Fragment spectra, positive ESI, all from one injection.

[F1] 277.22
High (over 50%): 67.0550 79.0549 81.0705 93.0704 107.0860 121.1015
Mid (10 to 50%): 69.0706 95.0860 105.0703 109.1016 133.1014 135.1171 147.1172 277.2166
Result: By mass alone: 69.0706 C5H9+, 67.0550 C5H7+. Retention time: 4.7 min.

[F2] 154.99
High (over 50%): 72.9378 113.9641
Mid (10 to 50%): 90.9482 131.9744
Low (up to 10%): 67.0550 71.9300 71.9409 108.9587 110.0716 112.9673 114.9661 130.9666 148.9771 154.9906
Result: Likely inorganic or metal-containing ion. Retention time: 4.7 min.

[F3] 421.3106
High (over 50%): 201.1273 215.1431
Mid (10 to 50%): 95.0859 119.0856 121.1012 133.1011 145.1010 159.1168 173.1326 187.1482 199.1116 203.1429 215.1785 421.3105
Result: By mass alone: 173.1326 C13H17+, 119.0856 C9H11+, 95.0859 C7H11+. Retention time: 4.7 min.

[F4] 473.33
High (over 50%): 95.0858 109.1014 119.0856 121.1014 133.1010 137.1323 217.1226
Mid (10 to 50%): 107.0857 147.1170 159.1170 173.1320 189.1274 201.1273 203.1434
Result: By mass alone: 173.1320 C13H17+, 137.1323 C10H17+, 119.0856 C9H11+, 109.1014 C8H13+, 107.0857 C8H11+, 95.0858 C7H11+. Retention time: 4.7 min.

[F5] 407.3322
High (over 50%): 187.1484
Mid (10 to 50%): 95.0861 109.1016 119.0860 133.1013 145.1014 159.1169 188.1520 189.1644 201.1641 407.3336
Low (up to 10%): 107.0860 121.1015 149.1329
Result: By mass alone: 149.1329 C11H17+, 119.0860 C9H11+, 109.1016 C8H13+, 107.0860 C8H11+, 95.0861 C7H11+. Retention time: 4.7 min.

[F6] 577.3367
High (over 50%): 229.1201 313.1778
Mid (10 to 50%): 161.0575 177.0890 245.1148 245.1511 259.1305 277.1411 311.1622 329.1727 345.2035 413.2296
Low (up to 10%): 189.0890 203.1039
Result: No confident match or formula. Retention time: 4.8 min.

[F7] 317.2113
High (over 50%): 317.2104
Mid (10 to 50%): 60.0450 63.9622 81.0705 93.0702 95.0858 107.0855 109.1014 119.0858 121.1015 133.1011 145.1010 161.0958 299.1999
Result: By mass alone: 119.0858 C9H11+, 109.1014 C8H13+, 107.0855 C8H11+, 95.0858 C7H11+, 93.0702 C7H9+, 81.0705 C6H9+, 60.0450 C2H6NO+. Retention time: 4.7 min.

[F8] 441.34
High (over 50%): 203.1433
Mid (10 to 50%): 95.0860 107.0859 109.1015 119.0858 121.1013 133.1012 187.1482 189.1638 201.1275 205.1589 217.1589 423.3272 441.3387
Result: By mass alone: 119.0858 C9H11+, 109.1015 C8H13+, 107.0859 C8H11+, 95.0860 C7H11+. Retention time: 4.8 min.

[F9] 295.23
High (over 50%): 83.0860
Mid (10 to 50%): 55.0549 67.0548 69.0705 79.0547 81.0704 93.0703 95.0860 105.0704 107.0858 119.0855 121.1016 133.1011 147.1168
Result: By mass alone: 95.0860 C7H11+, 93.0703 C7H9+, 83.0860 C6H11+, 81.0704 C6H9+, 79.0547 C6H7+, 69.0705 C5H9+, 67.0548 C5H7+, 55.0549 C4H7+. Retention time: 4.7 min.

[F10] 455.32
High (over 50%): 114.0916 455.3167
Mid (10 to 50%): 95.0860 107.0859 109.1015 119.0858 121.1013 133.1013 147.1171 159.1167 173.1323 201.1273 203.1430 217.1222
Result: By mass alone: 173.1323 C13H17+, 119.0858 C9H11+, 109.1015 C8H13+, 107.0859 C8H11+, 95.0860 C7H11+. Retention time: 4.7 min.

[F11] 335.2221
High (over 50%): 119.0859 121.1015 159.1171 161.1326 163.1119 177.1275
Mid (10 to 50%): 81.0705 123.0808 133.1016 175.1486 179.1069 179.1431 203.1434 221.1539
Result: By mass alone: 161.1326 C12H17+, 123.0808 C8H11O+, 119.0859 C9H11+, 81.0705 C6H9+. Retention time: 4.7 min.

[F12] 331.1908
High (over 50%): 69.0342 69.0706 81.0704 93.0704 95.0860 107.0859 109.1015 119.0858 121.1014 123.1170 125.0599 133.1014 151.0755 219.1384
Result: By mass alone: 119.0858 C9H11+, 109.1015 C8H13+, 107.0859 C8H11+, 95.0860 C7H11+, 93.0704 C7H9+, 81.0704 C6H9+, 69.0706 C5H9+, 69.0342 C4H5O+. Retention time: 4.7 min.

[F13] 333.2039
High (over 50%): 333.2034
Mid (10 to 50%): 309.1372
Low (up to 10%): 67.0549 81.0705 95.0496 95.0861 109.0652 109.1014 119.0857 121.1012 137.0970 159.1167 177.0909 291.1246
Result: By mass alone: 137.0970 C9H13O+, 119.0857 C9H11+, 109.1014 C8H13+, 109.0652 C7H9O+, 95.0861 C7H11+, 95.0496 C6H7O+, 81.0705 C6H9+, 67.0549 C5H7+. Retention time: 4.7 min.

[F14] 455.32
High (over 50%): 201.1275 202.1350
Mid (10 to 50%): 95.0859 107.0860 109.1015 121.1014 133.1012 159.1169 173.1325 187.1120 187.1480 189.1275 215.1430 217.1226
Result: By mass alone: 173.1325 C13H17+, 109.1015 C8H13+, 107.0860 C8H11+, 95.0859 C7H11+. Retention time: 4.8 min.

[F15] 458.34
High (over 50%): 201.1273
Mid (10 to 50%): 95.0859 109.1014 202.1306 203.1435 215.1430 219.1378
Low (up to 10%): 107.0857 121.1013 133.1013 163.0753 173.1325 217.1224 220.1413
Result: By mass alone: 173.1325 C13H17+, 109.1014 C8H13+, 107.0857 C8H11+, 95.0859 C7H11+. Retention time: 4.7 min.

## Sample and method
Source: Euphorbiaceae
Mass spectrometer: Q-Exactive Plus
Preparation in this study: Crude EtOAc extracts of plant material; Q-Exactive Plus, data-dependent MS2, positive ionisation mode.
Material: plant crude extract
Method: Q-Exactive Plus, ddMS2, positive mode
Extract: ethyl acetate
Setting: New Caledonia
Project: New Caledonian Euphorbiaceae part1
Keywords: euphorbiaceae, new-caledonia
Accession: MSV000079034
